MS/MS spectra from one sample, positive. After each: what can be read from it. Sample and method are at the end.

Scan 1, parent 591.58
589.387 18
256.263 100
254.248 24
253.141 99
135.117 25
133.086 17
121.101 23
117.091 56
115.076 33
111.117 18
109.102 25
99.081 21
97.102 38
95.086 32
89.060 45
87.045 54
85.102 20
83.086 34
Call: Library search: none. Formula: undetermined. Small ions: 135.117 C10H15+, 133.086 C6H13O3+, 121.101 C9H13+, 117.091 C6H13O2+, 115.076 C6H11O2+, 111.117 C8H15+, 109.102 C8H13+, 99.081 C6H11O+, 97.102 C7H13+, 95.086 C7H11+, 89.060 C4H9O2+, 87.045 C4H7O2+, 85.102 C6H13+, 83.086 C6H11+. Possible markers: 133.086 (polyethylene glycol unit), 89.060 (polyethylene glycol unit). Observed at 1949 s.

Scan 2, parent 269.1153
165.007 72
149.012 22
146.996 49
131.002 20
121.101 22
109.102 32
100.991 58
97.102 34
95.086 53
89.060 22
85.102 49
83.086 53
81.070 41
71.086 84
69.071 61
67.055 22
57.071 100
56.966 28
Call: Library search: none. Formula: undetermined. Small ions: 121.101 C9H13+, 109.102 C8H13+, 97.102 C7H13+, 95.086 C7H11+, 89.060 C4H9O2+, 85.102 C6H13+, 83.086 C6H11+, 81.070 C6H9+, 71.086 C5H11+, 69.071 C5H9+, 67.055 C5H7+, 57.071 C4H9+. Possible markers: 89.060 (polyethylene glycol unit). Observed at 1941 s.

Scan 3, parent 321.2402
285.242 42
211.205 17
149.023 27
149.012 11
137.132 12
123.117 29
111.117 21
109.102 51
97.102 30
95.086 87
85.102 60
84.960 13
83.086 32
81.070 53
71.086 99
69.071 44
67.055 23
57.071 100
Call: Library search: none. Formula: undetermined. Small ions: 123.117 C9H15+, 111.117 C8H15+, 109.102 C8H13+, 97.102 C7H13+, 95.086 C7H11+, 85.102 C6H13+, 83.086 C6H11+, 81.070 C6H9+, 71.086 C5H11+, 69.071 C5H9+, 67.055 C5H7+, 57.071 C4H9+. Observed at 1942 s.

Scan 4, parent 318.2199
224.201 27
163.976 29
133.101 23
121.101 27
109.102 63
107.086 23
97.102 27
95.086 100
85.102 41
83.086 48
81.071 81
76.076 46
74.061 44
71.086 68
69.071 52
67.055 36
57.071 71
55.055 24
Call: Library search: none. Formula: undetermined. Small ions: 121.101 C9H13+, 109.102 C8H13+, 107.086 C8H11+, 97.102 C7H13+, 95.086 C7H11+, 85.102 C6H13+, 83.086 C6H11+, 81.071 C6H9+, 76.076 C3H10NO+, 74.061 C3H8NO+, 71.086 C5H11+, 69.071 C5H9+, 67.055 C5H7+, 55.055 C4H7+. Observed at 1944 s.

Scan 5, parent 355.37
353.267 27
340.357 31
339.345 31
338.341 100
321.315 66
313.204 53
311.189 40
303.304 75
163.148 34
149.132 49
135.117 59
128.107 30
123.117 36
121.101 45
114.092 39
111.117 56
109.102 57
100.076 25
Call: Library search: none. Formula: undetermined. Small ions: 149.132 C11H17+, 135.117 C10H15+, 128.107 C7H14NO+, 123.117 C9H15+, 121.101 C9H13+, 114.092 C6H12NO+, 111.117 C8H15+, 109.102 C8H13+, 100.076 C5H10NO+. Observed at 1943 s.

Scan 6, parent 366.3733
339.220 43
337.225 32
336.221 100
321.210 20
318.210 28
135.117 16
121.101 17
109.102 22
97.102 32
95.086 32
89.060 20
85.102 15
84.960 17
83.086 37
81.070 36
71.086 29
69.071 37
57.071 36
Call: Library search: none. Formula: undetermined. Small ions: 135.117 C10H15+, 121.101 C9H13+, 109.102 C8H13+, 97.102 C7H13+, 95.086 C7H11+, 89.060 C4H9O2+, 85.102 C6H13+, 83.086 C6H11+, 81.070 C6H9+, 71.086 C5H11+, 69.071 C5H9+, 57.071 C4H9+. Possible markers: 89.060 (polyethylene glycol unit). Observed at 1942 s.

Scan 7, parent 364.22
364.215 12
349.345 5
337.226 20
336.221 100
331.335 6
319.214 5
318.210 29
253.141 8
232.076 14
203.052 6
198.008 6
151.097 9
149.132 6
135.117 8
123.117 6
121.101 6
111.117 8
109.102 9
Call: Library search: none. Formula: undetermined. Small ions: 135.117 C10H15+, 123.117 C9H15+, 121.101 C9H13+, 111.117 C8H15+, 109.102 C8H13+. Observed at 1939 s.

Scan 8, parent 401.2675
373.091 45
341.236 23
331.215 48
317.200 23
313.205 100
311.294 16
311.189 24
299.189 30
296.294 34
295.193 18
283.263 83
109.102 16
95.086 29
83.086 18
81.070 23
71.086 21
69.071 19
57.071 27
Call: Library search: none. Formula: undetermined. Small ions: 109.102 C8H13+, 95.086 C7H11+, 83.086 C6H11+, 81.070 C6H9+, 71.086 C5H11+, 69.071 C5H9+, 57.071 C4H9+. Observed at 1942 s.

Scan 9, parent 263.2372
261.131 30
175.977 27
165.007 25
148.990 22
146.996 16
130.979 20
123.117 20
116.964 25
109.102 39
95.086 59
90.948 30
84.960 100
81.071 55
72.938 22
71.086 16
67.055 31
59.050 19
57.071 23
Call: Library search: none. Formula: undetermined. Small ions: 123.117 C9H15+, 109.102 C8H13+, 95.086 C7H11+, 81.071 C6H9+, 71.086 C5H11+, 67.055 C5H7+, 59.050 C3H7O+, 57.071 C4H9+. Observed at 1942 s.

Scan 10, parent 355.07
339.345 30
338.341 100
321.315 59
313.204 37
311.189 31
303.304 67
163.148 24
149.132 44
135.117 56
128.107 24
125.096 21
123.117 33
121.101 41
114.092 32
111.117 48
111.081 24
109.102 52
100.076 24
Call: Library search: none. Formula: undetermined. Small ions: 149.132 C11H17+, 135.117 C10H15+, 128.107 C7H14NO+, 123.117 C9H15+, 121.101 C9H13+, 114.092 C6H12NO+, 111.117 C8H15+, 111.081 C7H11O+, 109.102 C8H13+, 100.076 C5H10NO+. Observed at 1945 s.

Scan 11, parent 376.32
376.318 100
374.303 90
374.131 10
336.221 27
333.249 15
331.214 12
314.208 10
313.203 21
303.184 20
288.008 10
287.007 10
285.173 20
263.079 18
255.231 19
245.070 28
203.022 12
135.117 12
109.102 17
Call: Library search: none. Formula: undetermined. Small ions: 109.102 C8H13+. Observed at 1945 s.

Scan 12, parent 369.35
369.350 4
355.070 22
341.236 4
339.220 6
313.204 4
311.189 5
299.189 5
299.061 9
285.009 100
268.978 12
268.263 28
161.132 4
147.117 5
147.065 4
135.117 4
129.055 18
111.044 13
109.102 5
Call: Likely siloxane background ion. (p = 0.95). Observed at 1943 s.

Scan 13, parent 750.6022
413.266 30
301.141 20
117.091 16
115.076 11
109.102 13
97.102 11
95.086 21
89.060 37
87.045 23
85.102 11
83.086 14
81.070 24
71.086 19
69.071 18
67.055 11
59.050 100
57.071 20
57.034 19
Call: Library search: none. Formula: undetermined. Small ions: 117.091 C6H13O2+, 115.076 C6H11O2+, 109.102 C8H13+, 97.102 C7H13+, 95.086 C7H11+, 89.060 C4H9O2+, 87.045 C4H7O2+, 85.102 C6H13+, 83.086 C6H11+, 81.070 C6H9+, 71.086 C5H11+, 69.071 C5H9+, 67.055 C5H7+, 59.050 C3H7O+, 57.034 C3H5O+. Possible markers: 89.060 (polyethylene glycol unit). Observed at 1945 s.

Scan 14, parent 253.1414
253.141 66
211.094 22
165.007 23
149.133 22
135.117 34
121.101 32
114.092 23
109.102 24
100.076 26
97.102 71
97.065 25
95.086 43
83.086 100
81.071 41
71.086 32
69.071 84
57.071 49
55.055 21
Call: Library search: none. Formula: undetermined. Small ions: 114.092 C6H12NO+, 109.102 C8H13+, 100.076 C5H10NO+, 97.102 C7H13+, 97.065 C6H9O+, 95.086 C7H11+, 83.086 C6H11+, 81.071 C6H9+, 71.086 C5H11+, 69.071 C5H9+, 57.071 C4H9+. Observed at 1951 s.

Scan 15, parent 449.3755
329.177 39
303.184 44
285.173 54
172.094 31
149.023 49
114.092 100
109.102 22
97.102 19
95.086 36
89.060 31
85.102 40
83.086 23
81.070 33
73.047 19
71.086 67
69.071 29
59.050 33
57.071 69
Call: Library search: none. Formula: undetermined. Small ions: 114.092 C6H12NO+, 109.102 C8H13+, 97.102 C7H13+, 95.086 C7H11+, 89.060 C4H9O2+, 85.102 C6H13+, 83.086 C6H11+, 81.070 C6H9+, 71.086 C5H11+, 69.071 C5H9+, 59.050 C3H7O+, 57.071 C4H9+. Possible markers: 89.060 (polyethylene glycol unit). Observed at 1942 s.

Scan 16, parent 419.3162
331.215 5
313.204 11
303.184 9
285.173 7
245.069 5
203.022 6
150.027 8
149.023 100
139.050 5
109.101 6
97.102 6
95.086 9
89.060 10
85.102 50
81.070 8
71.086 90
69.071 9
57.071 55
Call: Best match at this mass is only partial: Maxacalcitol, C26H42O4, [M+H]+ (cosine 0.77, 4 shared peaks). Formula: undetermined. Small ions: 109.101 C8H13+, 97.102 C7H13+, 95.086 C7H11+, 89.060 C4H9O2+, 85.102 C6H13+, 81.070 C6H9+, 71.086 C5H11+, 69.071 C5H9+. Observed at 1949 s.

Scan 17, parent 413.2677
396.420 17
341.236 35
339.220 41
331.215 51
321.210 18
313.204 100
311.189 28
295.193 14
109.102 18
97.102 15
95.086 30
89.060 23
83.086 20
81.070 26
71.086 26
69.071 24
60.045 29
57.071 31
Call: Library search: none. Formula: undetermined. Small ions: 109.102 C8H13+, 97.102 C7H13+, 95.086 C7H11+, 89.060 C4H9O2+, 83.086 C6H11+, 81.070 C6H9+, 71.086 C5H11+, 69.071 C5H9+, 60.045 C2H6NO+, 57.071 C4H9+. Possible markers: 89.060 (polyethylene glycol unit). Observed at 1951 s.

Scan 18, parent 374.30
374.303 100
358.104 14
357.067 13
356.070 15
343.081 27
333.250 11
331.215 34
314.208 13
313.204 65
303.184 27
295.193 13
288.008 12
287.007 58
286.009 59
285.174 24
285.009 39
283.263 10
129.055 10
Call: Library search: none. Formula: undetermined. Small ions: 129.055 C6H9O3+. Observed at 1954 s.

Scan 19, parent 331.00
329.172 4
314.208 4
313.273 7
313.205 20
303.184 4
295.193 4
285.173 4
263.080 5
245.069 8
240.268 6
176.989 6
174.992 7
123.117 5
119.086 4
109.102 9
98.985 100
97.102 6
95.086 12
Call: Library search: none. Formula: undetermined. Small ions: 123.117 C9H15+, 109.102 C8H13+, 97.102 C7H13+, 95.086 C7H11+. Observed at 1945 s.

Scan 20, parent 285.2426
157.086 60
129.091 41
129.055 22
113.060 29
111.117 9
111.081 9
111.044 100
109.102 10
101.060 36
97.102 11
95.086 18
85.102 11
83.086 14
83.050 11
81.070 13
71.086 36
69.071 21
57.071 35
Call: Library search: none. Formula: undetermined. Small ions: 129.091 C7H13O2+, 129.055 C6H9O3+, 113.060 C6H9O2+, 111.117 C8H15+, 111.081 C7H11O+, 109.102 C8H13+, 101.060 C5H9O2+, 97.102 C7H13+, 95.086 C7H11+, 85.102 C6H13+, 83.086 C6H11+, 83.050 C5H7O+, 81.070 C6H9+, 71.086 C5H11+, 69.071 C5H9+, 57.071 C4H9+. Observed at 1942 s.

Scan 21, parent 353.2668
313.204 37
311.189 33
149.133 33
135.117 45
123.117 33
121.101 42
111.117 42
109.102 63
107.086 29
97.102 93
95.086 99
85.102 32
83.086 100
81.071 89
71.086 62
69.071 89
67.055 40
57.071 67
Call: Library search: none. Formula: undetermined. Small ions: 149.133 C11H17+, 135.117 C10H15+, 123.117 C9H15+, 121.101 C9H13+, 111.117 C8H15+, 109.102 C8H13+, 107.086 C8H11+, 97.102 C7H13+, 95.086 C7H11+, 85.102 C6H13+, 83.086 C6H11+, 81.071 C6H9+, 71.086 C5H11+, 69.071 C5H9+, 67.055 C5H7+, 57.071 C4H9+. Observed at 1949 s.

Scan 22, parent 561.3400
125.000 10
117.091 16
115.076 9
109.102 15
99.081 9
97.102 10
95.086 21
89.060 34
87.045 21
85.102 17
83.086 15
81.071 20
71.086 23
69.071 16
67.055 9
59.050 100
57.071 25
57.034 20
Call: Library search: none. Formula: undetermined. Small ions: 117.091 C6H13O2+, 115.076 C6H11O2+, 109.102 C8H13+, 99.081 C6H11O+, 97.102 C7H13+, 95.086 C7H11+, 89.060 C4H9O2+, 87.045 C4H7O2+, 85.102 C6H13+, 83.086 C6H11+, 81.071 C6H9+, 71.086 C5H11+, 69.071 C5H9+, 67.055 C5H7+, 59.050 C3H7O+, 57.071 C4H9+, 57.034 C3H5O+. Possible markers: 89.060 (polyethylene glycol unit). Observed at 1951 s.

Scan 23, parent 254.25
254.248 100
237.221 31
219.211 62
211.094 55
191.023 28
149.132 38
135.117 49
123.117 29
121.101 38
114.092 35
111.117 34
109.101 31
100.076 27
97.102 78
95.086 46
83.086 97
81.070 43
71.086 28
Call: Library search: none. Formula: undetermined. Small ions: 123.117 C9H15+, 114.092 C6H12NO+, 111.117 C8H15+, 109.101 C8H13+, 100.076 C5H10NO+, 97.102 C7H13+, 95.086 C7H11+, 83.086 C6H11+, 81.070 C6H9+, 71.086 C5H11+. Observed at 1949 s.

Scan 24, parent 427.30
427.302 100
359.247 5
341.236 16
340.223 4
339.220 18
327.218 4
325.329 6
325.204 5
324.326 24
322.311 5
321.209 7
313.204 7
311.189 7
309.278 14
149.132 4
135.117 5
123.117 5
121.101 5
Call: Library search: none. Formula: undetermined. Small ions: 149.132 C11H17+, 135.117 C10H15+, 123.117 C9H15+, 121.101 C9H13+. Observed at 1948 s.

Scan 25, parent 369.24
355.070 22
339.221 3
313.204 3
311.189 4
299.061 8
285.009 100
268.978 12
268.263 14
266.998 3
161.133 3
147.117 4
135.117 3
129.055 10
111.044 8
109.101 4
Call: Likely siloxane background ion. (p = 0.95). Observed at 1949 s.

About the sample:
Organism: Theonella swinhoei
MS platform: Q Exactive
Preparation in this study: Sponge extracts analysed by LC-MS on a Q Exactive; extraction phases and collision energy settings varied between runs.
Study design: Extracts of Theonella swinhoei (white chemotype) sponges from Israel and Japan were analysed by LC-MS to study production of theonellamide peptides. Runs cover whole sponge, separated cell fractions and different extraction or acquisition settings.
Data set: Theonella swinhoei (white chemotype)
